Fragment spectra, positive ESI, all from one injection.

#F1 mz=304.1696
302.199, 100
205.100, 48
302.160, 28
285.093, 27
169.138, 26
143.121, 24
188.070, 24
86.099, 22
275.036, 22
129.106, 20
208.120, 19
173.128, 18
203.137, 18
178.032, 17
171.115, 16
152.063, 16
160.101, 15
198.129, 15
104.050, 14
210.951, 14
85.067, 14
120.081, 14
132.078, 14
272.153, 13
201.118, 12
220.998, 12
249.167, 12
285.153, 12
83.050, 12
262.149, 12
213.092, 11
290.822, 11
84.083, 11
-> Small ions: 120.081 C8H10N+, 104.050 C7H6N+. Observed at 211 s.

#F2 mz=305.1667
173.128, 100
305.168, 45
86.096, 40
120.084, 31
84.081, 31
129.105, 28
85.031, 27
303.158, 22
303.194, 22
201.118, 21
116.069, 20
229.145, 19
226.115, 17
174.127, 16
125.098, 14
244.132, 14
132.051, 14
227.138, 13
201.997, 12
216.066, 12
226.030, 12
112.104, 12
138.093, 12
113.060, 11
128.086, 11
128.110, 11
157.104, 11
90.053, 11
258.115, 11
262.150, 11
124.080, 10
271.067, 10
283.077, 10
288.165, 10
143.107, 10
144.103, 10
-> Small ions: 138.093 C8H12NO+, 84.081 C5H10N+. Often a marker: 84.081 (lysine or pipecolate immonium); isomers are possible. Observed at 213 s.

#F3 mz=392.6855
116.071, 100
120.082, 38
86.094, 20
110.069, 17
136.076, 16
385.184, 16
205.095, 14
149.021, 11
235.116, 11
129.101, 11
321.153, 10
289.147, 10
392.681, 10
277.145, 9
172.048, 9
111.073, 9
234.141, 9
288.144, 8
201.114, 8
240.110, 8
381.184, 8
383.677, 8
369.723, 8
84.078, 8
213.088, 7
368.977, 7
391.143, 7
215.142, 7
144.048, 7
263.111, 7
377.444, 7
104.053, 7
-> Small ions: 120.082 C8H10N+, 116.071 C5H10NO2+. Often a marker: 120.082 (phenylalanine immonium); isomers are possible. Observed at 209 s.

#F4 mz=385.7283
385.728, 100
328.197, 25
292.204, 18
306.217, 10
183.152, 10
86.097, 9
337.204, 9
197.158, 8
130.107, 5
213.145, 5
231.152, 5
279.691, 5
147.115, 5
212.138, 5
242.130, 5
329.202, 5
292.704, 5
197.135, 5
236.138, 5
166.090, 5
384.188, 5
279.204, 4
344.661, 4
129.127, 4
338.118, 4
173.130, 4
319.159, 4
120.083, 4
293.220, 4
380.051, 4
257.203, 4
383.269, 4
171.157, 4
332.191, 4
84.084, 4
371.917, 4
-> Small ions: 173.130 C8H17N2O2+, 86.097 C5H12N+. Often a marker: 86.097 (leucine or isoleucine immonium); isomers are possible. Observed at 211 s.

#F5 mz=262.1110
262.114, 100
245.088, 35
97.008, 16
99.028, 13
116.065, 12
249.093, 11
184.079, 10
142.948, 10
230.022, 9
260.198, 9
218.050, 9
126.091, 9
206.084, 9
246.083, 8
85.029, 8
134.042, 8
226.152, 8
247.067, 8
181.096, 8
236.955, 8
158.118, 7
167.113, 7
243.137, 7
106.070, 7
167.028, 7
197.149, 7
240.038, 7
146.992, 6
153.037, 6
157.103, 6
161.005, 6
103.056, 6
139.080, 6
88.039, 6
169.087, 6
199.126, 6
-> Small ions: 158.118 C8H16NO2+, 157.103 C12H13+, 85.029 C4H5O2+. Observed at 230 s.

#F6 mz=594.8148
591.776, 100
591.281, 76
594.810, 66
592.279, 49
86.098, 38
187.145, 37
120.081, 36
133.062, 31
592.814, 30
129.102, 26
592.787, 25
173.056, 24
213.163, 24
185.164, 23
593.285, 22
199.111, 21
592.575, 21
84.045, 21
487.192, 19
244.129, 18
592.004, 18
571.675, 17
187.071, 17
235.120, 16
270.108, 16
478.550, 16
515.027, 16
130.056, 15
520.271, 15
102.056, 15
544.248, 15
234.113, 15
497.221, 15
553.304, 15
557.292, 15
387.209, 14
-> Small ions: 173.056 C6H9N2O4+, 120.081 C8H10N+, 84.045 C4H6NO+. Often a marker: 120.081 (phenylalanine immonium), 84.045 (glutamate or glutamine fragment); isomers are possible. Observed at 205 s.

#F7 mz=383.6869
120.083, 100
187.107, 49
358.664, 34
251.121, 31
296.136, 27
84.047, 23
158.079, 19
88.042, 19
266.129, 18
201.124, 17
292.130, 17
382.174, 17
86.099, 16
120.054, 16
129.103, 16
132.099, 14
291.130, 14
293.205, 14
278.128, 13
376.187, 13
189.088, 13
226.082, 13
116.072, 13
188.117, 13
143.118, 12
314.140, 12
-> Small ions: 143.118 C7H15N2O+, 129.103 C6H13N2O+. Observed at 198 s.

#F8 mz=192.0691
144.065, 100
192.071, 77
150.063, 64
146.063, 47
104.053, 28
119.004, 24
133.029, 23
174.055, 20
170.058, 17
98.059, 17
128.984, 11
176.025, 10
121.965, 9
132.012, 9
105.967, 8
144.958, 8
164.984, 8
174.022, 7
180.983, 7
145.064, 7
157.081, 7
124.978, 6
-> Losses from the precursor: CH2O2 to 146.063, CH4S to 144.065. Observed at 113 s.

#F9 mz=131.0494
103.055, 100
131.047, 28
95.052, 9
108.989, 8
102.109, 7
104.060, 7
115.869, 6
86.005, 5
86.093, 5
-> Losses from the precursor: CO to 103.055. Likely formula C9H6O ([M+H]+, ion C9H7O+). A better scan would help confirm this. Observed at 42 s.
Possible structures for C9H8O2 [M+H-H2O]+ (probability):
  Cinnamic acid, O=C(O)C=Cc1ccccc1, p=0.12
  other, p=0.88

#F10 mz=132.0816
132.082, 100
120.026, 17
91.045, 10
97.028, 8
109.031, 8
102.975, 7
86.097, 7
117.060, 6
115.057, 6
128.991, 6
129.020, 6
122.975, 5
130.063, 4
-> Ion formula C9H10N+; adduct and structure open. A better scan would help confirm this. Observed at 99 s.

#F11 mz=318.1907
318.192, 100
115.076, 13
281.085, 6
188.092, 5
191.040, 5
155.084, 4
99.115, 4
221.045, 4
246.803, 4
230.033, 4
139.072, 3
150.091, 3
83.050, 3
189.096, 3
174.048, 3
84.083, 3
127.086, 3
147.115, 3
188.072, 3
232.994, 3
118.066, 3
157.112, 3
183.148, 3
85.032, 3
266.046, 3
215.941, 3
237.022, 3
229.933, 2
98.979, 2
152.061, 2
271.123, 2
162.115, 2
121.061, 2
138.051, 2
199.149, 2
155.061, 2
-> Small ions: 118.066 C8H8N+, 115.076 C6H11O2+, 83.050 C5H7O+. Observed at 99 s.

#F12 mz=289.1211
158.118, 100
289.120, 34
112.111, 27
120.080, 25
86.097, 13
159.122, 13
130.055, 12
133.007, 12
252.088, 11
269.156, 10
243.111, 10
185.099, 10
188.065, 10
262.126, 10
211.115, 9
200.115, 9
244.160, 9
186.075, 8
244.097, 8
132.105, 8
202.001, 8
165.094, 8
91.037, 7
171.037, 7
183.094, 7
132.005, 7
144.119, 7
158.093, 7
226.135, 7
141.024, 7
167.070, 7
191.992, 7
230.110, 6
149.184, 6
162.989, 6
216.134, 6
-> Small ions: 86.097 C5H12N+. Observed at 180 s.

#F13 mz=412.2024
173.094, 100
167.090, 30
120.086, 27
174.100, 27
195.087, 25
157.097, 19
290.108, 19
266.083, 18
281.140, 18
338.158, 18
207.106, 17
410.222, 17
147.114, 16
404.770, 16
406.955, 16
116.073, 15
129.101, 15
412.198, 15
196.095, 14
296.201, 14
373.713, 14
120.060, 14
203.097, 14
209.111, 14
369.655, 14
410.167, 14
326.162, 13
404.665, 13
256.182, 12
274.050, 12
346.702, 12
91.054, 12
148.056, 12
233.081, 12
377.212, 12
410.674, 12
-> Small ions: 147.114 C6H15N2O2+, 91.054 C7H7+. Observed at 221 s.

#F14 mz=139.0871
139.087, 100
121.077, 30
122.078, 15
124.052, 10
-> Losses from the precursor: H2O to 121.077. Likely formula C7H10N2O ([M+H]+, ion C7H11N2O+). Observed at 88 s.
Possible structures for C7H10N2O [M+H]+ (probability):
  2-hydroxy-1-methyl-3,4-dihydro-2H-pyridine-5-carbonitrile, CN1C=C(C#N)CCC1O, p=0.07
  (5-cyclopropyl-1H-imidazol-2-yl)methanol, OCc1ncc(C2CC2)[nH]1, p=0.03
  other, p=0.90

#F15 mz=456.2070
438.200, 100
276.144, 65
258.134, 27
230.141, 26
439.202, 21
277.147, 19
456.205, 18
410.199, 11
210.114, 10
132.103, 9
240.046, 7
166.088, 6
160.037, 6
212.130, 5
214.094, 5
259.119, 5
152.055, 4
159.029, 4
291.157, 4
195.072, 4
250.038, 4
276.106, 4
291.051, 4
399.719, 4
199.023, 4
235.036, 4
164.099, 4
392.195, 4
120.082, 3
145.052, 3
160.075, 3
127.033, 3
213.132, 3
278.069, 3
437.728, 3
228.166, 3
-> Losses from the precursor: C6H12O6 to 276.144. Assigned ions: 438.200 C18H32NO11+, 258.134 C12H20NO5+. Likely formula C18H33NO12 ([M+H]+, ion C18H34NO12+). Observed at 41 s.

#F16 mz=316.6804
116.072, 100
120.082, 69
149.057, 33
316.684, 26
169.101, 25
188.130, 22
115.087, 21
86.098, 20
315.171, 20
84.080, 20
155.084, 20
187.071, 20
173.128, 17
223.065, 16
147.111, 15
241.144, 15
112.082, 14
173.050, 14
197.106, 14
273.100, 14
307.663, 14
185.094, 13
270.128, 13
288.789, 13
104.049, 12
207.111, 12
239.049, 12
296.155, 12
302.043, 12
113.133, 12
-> Small ions: 115.087 C5H11N2O+, 113.133 C8H17+. Observed at 192 s.

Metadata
Species: Mus musculus
Acquired on: maXis
This injection: material: placenta; treatment: poly I:C, no Streptococcus
Study: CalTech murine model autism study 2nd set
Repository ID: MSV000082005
